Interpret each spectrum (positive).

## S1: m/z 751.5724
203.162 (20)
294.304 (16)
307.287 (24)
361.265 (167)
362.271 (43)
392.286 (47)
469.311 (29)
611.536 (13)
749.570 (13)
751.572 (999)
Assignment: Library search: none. No formula scored well. RT = 10.7 min

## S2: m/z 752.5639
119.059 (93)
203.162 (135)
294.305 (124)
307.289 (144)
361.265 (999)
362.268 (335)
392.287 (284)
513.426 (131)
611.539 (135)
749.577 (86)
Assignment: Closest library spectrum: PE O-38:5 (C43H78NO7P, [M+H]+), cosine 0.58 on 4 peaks; too weak to name it. No formula scored well. RT = 10.8 min

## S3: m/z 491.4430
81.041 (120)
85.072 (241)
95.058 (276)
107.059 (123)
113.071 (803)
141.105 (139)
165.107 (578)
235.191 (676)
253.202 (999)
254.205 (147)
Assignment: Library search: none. No formula scored well. Fragments with one fitting formula: 113.071 C5H9N2O+. RT = 10.8 min

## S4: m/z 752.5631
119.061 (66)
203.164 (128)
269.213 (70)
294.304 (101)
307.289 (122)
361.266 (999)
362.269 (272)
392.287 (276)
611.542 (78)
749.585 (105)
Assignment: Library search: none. No formula scored well. Fragments with one fitting formula: 119.061 C7H7N2+. RT = 10.8 min

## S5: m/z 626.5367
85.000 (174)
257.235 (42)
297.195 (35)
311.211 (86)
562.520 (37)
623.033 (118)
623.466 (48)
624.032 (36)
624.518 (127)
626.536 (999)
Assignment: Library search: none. No formula scored well. Neutral losses: CH2O2 + H2O to 562.520. RT = 10.8 min

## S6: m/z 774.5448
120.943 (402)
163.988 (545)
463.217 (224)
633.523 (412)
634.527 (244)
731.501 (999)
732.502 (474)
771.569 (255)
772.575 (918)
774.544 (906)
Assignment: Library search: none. No formula scored well. Neutral losses: C2H8NO4P to 633.523. RT = 10.9 min

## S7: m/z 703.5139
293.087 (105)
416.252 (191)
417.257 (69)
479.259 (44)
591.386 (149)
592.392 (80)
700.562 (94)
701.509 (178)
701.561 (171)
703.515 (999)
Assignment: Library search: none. No formula scored well. RT = 10.9 min

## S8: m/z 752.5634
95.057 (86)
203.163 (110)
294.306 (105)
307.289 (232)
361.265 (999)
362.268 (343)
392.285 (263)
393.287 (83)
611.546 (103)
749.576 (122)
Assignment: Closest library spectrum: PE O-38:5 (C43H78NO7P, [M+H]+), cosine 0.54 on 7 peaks; too weak to name it. No formula scored well. RT = 11.0 min

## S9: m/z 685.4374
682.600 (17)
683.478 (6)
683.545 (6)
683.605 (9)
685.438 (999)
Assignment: Composition C42H63NaO4P+; not identified further. Another ion of the same compound would help confirm this. RT = 11.0 min

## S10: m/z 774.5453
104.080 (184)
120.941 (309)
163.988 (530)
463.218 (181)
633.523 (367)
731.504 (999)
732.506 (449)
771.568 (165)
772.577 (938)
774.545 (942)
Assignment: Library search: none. No formula scored well. Neutral losses: C2H8NO4P to 633.523. RT = 11.0 min

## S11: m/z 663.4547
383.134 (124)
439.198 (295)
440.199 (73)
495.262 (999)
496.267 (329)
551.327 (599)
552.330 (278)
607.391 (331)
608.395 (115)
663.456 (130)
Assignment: Composition C42H64O4P+; not identified further. This scan alone may not settle the call. RT = 11.0 min

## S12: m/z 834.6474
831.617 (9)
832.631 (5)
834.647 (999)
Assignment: Ion formula probably C47H89NNaO9+. Another ion of the same compound would help confirm this. RT = 11.2 min

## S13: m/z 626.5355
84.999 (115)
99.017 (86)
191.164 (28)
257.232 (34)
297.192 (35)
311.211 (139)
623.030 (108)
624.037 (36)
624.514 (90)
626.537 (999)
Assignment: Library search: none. No formula scored well. RT = 11.2 min

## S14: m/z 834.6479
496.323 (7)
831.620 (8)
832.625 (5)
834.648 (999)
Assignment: Ion formula probably C47H89NNaO9+. Another ion of the same compound would help confirm this. RT = 11.2 min

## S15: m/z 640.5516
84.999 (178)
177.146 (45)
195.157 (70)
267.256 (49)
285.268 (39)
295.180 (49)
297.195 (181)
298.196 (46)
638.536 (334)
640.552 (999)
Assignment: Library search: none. No formula scored well. RT = 11.2 min

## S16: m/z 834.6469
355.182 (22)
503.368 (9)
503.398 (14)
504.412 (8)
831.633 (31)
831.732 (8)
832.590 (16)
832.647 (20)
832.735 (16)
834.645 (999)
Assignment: Ion formula probably C47H89NNaO9+. Another ion of the same compound would help confirm this. RT = 11.2 min

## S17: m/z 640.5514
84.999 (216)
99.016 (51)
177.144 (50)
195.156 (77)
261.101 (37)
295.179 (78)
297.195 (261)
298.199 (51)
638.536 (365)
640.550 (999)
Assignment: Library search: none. No formula scored well. RT = 11.3 min

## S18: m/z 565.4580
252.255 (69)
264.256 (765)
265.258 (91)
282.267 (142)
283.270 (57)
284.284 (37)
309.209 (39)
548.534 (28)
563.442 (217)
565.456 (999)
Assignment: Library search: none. Ranked ion formulas (unconfirmed): C33H61N2O5+ (45% of fragment height). RT = 11.3 min

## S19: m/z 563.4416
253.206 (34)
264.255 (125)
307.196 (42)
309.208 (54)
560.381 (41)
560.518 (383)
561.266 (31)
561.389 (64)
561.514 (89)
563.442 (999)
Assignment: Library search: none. No formula scored well. RT = 11.4 min

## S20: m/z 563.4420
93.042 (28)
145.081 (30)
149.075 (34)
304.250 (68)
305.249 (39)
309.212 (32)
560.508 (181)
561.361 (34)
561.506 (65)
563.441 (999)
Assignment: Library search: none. No formula scored well. RT = 11.6 min

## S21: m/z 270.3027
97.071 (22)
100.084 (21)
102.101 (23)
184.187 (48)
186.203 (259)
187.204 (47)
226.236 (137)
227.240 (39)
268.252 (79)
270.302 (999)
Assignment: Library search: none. No formula scored well. RT = 11.6 min

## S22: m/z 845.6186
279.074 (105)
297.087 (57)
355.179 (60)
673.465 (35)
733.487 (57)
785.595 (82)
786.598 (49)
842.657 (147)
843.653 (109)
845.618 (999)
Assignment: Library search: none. No formula scored well. Neutral losses: C2H4O2 to 785.595. RT = 11.7 min

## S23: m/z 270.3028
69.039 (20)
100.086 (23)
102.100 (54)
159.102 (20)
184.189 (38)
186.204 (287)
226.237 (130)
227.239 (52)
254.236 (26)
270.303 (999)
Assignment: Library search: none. No formula scored well. RT = 11.7 min

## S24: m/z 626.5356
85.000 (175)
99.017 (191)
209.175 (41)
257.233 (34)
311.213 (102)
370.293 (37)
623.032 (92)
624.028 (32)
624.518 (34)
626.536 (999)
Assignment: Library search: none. No formula scored well. RT = 11.7 min

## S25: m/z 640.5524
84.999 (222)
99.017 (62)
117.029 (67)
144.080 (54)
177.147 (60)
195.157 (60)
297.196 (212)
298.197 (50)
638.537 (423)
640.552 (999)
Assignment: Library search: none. No formula scored well. RT = 11.8 min

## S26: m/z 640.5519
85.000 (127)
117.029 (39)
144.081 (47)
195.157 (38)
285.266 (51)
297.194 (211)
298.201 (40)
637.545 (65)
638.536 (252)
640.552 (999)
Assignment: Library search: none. No formula scored well. Fragments with one fitting formula: 144.081 C10H10N+. RT = 11.8 min

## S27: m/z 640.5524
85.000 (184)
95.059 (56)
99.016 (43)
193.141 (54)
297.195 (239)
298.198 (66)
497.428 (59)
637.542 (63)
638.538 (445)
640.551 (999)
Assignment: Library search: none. No formula scored well. RT = 11.9 min

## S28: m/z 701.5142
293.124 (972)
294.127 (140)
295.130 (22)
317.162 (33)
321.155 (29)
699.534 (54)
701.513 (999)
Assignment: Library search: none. Ranked ion formulas (unconfirmed): C38H73N2O7S+ (71% of fragment height). RT = 12.0 min

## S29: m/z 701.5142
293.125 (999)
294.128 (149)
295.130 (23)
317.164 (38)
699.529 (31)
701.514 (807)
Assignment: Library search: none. Ranked ion formulas (unconfirmed): C38H73N2O7S+ (86% of fragment height). RT = 12.1 min

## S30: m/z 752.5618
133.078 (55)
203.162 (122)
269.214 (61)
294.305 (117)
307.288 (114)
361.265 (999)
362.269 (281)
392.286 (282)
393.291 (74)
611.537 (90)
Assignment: Ion formula probably C43H79NO7P+. This scan alone may not settle the call. (p = 0.72). RT = 12.1 min

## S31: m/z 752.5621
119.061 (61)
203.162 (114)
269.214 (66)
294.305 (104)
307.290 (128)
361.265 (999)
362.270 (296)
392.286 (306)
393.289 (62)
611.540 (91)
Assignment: Ion formula probably C43H79NO7P+. This scan alone may not settle the call. (p = 0.72). RT = 12.2 min

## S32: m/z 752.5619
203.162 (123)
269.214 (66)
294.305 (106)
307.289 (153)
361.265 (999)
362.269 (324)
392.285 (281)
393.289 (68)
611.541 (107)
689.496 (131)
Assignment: Ion formula probably C43H79NO7P+. This scan alone may not settle the call. RT = 12.2 min

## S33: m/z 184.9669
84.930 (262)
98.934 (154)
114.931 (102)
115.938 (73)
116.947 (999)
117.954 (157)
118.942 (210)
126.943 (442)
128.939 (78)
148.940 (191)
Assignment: Likely inorganic or metal-containing ion. (p = 0.80). RT = 12.3 min

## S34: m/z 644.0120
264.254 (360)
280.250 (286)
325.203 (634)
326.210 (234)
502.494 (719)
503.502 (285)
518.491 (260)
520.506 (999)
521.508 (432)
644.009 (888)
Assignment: Likely inorganic or metal-containing ion. This scan alone may not settle the call. (p = 0.74). RT = 12.4 min

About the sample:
Species: Sarcophyton glaucum
MS platform: maXis
Latitude and longitude as deposited: 7.70 N, 134.56 E
Material: soft coral tissue, dried
Genotype: clade D
Method: C18 reverse phase, ESI positive, maXis
Extract: dichloromethane-methanol (1:1)
Dataset: Sarcophyton coral samples from Palau
